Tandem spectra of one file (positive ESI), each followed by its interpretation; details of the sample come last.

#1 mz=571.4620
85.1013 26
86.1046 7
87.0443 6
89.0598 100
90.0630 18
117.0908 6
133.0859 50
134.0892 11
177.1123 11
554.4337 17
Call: [M+NH4]+ of C29H60O9; a weak lead is CCCCCCCCCCCCCOCCOCCOCCOCCOCCOCCOCCOCCO or something close to it. Likely class: Organooxygen compounds. The selected precursor is its M+1 isotope peak. Estimated probability 0.52. Elutes at 392 s.

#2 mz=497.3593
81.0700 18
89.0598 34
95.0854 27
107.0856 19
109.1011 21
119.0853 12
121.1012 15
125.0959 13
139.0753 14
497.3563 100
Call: Small ions: 119.0853 C9H11+, 109.1011 C8H13+, 107.0856 C8H11+, 95.0854 C7H11+, 89.0598 C4H9O2+, 81.0700 C6H9+. Ranked ion formulas (unconfirmed): C27H49N2O6+ (91% of fragment height); C25H54O7P+ (96% of fragment height). Elutes at 437 s.

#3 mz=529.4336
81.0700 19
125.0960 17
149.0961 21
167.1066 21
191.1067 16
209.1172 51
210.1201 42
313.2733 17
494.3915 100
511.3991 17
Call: Small ions: 149.0961 C10H13O+, 81.0700 C6H9+. Elutes at 507 s.

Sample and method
Organism listed for the study: Homo sapiens
Mass spectrometer: Q Exactive
Sample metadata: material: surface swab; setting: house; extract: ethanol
Project: Homechem LCMS data
Repository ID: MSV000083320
